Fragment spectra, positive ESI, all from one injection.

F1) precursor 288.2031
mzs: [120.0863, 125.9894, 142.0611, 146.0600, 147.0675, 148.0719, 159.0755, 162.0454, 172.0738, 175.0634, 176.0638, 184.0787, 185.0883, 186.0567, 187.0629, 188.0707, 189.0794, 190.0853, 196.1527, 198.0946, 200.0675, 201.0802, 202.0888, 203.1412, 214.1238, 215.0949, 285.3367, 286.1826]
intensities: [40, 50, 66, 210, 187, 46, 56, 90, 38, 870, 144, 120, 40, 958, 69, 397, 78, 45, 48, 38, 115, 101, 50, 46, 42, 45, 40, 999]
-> Reads as calcium adduct ion (CaC17H30N+). Observed at 324 s.

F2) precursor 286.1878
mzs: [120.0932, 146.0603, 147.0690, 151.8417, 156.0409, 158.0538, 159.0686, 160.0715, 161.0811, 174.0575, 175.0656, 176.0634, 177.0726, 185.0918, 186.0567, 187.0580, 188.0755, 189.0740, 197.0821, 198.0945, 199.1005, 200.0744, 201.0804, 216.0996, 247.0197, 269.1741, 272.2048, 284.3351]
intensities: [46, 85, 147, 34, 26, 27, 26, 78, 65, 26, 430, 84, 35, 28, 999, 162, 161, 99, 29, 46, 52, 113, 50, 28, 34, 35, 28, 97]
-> Reads as calcium adduct ion (CaC17H28N+). This scan alone may not settle the call. Observed at 326 s.

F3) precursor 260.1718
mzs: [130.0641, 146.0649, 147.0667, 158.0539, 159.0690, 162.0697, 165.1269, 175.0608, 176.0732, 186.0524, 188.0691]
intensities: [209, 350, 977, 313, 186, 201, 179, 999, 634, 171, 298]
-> Reads as calcium adduct ion (CaC15H26N+). This scan alone may not settle the call. Observed at 332 s.

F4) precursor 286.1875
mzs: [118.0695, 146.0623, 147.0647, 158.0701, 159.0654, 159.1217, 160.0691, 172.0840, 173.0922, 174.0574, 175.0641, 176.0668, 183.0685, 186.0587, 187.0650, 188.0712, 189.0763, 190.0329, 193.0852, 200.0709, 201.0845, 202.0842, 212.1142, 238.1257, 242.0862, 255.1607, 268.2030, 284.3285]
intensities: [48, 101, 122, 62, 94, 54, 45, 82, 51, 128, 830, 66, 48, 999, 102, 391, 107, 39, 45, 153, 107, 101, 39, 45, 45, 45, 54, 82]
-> Reads as calcium adduct ion (CaC15H29NNa+). Observed at 334 s.

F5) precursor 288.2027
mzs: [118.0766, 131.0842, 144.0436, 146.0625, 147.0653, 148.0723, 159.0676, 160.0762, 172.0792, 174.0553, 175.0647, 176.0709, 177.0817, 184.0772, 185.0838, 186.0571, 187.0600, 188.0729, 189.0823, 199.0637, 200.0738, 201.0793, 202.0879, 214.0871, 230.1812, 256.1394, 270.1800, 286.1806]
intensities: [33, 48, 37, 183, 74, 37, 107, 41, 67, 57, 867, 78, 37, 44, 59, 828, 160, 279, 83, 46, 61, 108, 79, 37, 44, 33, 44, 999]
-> Reads as calcium adduct ion (CaC17H30N+). Observed at 336 s.

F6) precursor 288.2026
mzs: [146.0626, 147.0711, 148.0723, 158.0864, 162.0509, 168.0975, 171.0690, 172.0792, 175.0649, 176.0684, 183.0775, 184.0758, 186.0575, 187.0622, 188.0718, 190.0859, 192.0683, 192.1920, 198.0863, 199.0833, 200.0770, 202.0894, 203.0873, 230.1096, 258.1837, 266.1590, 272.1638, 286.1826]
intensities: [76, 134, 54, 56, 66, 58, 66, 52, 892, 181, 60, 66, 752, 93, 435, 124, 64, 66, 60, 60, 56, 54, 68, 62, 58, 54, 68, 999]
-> Reads as magnesium adduct ion (MgC14H29N2ONa+). Observed at 338 s.

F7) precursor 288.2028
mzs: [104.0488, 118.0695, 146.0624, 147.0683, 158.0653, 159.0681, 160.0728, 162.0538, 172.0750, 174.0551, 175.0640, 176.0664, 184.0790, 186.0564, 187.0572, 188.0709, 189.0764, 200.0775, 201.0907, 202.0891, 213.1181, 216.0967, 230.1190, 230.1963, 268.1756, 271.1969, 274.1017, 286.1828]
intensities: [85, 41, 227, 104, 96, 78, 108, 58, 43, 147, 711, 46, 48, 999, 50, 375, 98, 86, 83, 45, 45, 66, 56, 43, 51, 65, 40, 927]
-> Reads as calcium adduct ion (CaC17H30N+). Observed at 345 s.

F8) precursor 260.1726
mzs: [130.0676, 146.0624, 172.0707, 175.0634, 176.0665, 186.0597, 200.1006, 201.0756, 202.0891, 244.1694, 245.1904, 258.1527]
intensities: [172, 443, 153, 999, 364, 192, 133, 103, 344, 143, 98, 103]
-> Reads as calcium adduct ion (CaC15H26N+). This scan alone may not settle the call. Observed at 345 s.

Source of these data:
Sample origin: Pseudomonas aeruginosa
MS platform: microTOF LC
Genotype: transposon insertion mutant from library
Strain: PA14
Extract: ethyl acetate/methanol
Dataset: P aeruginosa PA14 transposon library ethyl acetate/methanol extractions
